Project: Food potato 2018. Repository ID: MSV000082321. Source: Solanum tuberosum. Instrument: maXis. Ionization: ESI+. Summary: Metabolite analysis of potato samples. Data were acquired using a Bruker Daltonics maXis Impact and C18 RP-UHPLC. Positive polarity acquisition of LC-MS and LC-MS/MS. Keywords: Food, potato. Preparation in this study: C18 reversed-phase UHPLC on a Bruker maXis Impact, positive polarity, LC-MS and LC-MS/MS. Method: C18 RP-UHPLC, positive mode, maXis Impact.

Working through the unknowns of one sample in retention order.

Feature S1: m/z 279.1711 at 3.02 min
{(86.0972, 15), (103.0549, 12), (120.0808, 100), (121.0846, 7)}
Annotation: Tentatively H-Phe-Leu-OH, CC(C)CC(NC(=O)C(N)Cc1ccccc1)C(=O)O or a related isomer (C15H22N2O3, [M+H]+). Class: Carboxylic acids and derivatives. (p = 0.55).
Peak formulas, by exact mass: m/z 120.0808 C8H10N+ | m/z 103.0549 C8H7+ | m/z 86.0972 C5H12N+

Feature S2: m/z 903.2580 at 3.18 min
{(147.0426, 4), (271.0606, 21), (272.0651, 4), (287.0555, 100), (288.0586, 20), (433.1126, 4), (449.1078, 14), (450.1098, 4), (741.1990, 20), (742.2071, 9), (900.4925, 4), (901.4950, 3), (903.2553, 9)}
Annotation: Tentatively Cyanidin-3-(p-coumaroyl)-rutinoside-5-glucoside, CC1OC(OCC2OC(Oc3cc4c(OC5OC(CO)C(O)C(O)C5O)cc(O)cc4[o+]c3-c3ccc(O)c(O)c3)C(O)C(O)C2O)C(O)C(O)C1OC(=O)C=Cc1ccc(O)cc1 or a related isomer (C42H47O22, [M]+). Class: Flavonoids. (p = 0.51).
Structure candidates for C42H47O22 [M]+, most likely first: Cyanidin-3-(p-coumaroyl)-rutinoside-5-glucoside, CC1OC(OCC2OC(Oc3cc4c(OC5OC(CO)C(O)C(O)C5O)cc(O)cc4[o+]c3-c3ccc(O)c(O)c3)C(O)C(O)C2O)C(O)C(O)C1OC(=O)C=Cc1ccc(O)cc1: 10% | other: 90%
Peak formulas, by exact mass: m/z 903.2553 C42H47O22+ (precursor) | m/z 741.1990 C36H37O17+ | m/z 449.1078 C21H21O11+ | m/z 287.0555 C15H11O6+ | m/z 271.0606 C15H11O5+

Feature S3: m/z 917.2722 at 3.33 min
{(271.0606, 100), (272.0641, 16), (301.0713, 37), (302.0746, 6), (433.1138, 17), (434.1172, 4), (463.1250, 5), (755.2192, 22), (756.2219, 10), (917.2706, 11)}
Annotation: Ion C43H49O22+, likely [M]+ of C43H49O22; structure open. Class: Flavonoids. (p = 0.86).
Structure candidates for C43H49O22 [M]+, most likely first: Pelargonidin 3-(4'''-feruloylrutinoside)-5-glucoside, COc1cc(C=CC(=O)OC2C(C)OC(OCC3OC(Oc4cc5c(OC6OC(CO)C(O)C(O)C6O)cc(O)cc5[o+]c4-c4ccc(O)cc4)C(O)C(O)C3O)C(O)C2O)ccc1O: 27% | other: 73%
Peak formulas, by exact mass: m/z 917.2706 C43H49O22+ (precursor) | m/z 755.2192 C37H39O17+ | m/z 463.1250 C22H23O11+ | m/z 433.1138 C21H21O10+ | m/z 301.0713 C16H13O6+ | m/z 271.0606 C15H11O5+

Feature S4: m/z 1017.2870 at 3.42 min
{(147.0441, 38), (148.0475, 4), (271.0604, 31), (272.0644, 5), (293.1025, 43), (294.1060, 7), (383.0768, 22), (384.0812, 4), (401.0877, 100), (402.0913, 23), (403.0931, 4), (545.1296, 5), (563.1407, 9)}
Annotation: Ion formula probably C47H53O25+. (p = 0.66).
Peak formulas, by exact mass: m/z 563.1407 C26H27O14+ | m/z 401.0877 C20H17O9+ | m/z 383.0768 C20H15O8+ | m/z 293.1025 C15H17O6+ | m/z 271.0604 C15H11O5+ | m/z 147.0441 C9H7O2+

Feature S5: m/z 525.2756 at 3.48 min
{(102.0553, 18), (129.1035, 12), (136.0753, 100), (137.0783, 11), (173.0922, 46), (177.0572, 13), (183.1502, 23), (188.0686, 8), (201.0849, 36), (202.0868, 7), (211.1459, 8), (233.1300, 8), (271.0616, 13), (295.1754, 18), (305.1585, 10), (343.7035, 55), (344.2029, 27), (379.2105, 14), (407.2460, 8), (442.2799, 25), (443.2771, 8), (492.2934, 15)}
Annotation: Low-mass fragments fit 173.0922 C7H13N2O3+, 102.0553 C4H8NO2+.

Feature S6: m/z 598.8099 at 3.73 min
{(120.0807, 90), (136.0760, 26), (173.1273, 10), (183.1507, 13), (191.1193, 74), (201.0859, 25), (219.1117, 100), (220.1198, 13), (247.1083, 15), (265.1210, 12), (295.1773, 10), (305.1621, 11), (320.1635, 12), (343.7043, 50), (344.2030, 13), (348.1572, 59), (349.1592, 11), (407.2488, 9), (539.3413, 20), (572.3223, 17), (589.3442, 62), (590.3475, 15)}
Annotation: Low-mass fragments fit 136.0760 C8H10NO+, 120.0807 C8H10N+.

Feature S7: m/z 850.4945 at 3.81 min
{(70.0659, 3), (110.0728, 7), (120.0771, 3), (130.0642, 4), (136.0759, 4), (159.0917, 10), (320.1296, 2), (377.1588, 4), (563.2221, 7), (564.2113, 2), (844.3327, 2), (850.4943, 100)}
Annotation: Low-mass fragments fit 159.0917 C10H11N2+, 136.0759 C8H10NO+, 130.0642 C9H8N+, 70.0659 C4H8N+.

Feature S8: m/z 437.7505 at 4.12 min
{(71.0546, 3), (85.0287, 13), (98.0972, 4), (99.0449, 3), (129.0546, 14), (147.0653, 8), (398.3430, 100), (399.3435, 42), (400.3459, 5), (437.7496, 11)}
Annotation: Low-mass fragments fit 129.0546 C6H9O3+, 85.0287 C4H5O2+.

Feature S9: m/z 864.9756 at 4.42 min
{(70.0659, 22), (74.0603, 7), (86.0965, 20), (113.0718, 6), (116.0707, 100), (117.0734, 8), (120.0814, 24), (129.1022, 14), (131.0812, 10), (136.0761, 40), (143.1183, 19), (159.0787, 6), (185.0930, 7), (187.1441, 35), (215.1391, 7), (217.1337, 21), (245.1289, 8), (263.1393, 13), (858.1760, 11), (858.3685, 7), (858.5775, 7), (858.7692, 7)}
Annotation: Low-mass fragments fit 143.1183 C7H15N2O+, 136.0761 C8H10NO+, 131.0812 C5H11N2O2+, 129.1022 C6H13N2O+, 120.0814 C8H10N+, 116.0707 C5H10NO2+, 86.0965 C5H12N+, 74.0603 C3H8NO+, 70.0659 C4H8N+.

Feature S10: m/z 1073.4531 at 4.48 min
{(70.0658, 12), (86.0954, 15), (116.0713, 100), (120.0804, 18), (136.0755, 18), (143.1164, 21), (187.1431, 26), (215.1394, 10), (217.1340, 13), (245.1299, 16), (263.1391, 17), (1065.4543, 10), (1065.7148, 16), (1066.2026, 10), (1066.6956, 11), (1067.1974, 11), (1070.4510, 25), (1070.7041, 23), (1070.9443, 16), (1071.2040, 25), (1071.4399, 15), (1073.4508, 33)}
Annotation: Low-mass fragments fit 120.0804 C8H10N+, 116.0713 C5H10NO2+, 70.0658 C4H8N+.

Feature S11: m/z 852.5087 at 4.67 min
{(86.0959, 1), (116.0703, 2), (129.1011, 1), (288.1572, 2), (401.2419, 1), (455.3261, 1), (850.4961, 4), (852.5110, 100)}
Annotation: Low-mass fragments fit 116.0703 C5H10NO2+, 86.0959 C5H12N+.

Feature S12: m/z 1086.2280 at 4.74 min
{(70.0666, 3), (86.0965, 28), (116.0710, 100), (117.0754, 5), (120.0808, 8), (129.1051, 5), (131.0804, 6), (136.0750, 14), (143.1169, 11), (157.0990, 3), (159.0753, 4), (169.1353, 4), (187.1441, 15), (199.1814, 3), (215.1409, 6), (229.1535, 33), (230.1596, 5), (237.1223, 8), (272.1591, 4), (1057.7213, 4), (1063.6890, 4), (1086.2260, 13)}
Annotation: Low-mass fragments fit 120.0808 C8H10N+, 116.0710 C5H10NO2+, 86.0965 C5H12N+.

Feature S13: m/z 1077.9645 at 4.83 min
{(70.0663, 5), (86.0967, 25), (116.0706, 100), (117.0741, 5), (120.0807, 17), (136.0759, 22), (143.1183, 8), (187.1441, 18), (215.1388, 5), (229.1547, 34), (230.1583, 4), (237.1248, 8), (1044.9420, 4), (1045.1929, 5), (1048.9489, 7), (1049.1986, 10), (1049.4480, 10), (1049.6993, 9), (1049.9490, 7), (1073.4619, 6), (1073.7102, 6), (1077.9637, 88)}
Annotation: Low-mass fragments fit 143.1183 C7H15N2O+, 136.0759 C8H10NO+, 120.0807 C8H10N+, 116.0706 C5H10NO2+, 86.0967 C5H12N+.

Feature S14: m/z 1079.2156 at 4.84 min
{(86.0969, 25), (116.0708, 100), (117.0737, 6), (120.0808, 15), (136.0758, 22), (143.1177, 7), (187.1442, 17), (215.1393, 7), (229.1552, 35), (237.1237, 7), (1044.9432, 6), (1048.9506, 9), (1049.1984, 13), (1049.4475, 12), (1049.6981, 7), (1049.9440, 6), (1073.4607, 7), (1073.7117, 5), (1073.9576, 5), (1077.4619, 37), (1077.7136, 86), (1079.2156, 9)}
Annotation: Low-mass fragments fit 143.1177 C7H15N2O+, 136.0758 C8H10NO+, 120.0808 C8H10N+, 116.0708 C5H10NO2+, 86.0969 C5H12N+.

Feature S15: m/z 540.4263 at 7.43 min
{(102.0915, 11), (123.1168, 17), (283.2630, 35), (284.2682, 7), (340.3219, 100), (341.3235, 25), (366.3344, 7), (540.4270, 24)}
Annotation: Ion C31H58NO6+, likely [M+H]+ of C31H57NO6; structure open. (p = 0.81).
Structure candidates for C31H57NO6 [M+H]+, most likely first: CCCCCCCCCCCCCCCC(=O)OCCN1C(C)(C)CC(OC(=O)CCC(=O)O)CC1(C)C (in silico): 23% | other: 77%
Peak formulas, by exact mass: m/z 540.4270 C31H58NO6+ (precursor) | m/z 340.3219 C21H42NO2+ | m/z 283.2630 C18H35O2+ | m/z 123.1168 C9H15+ | m/z 102.0915 C5H12NO+
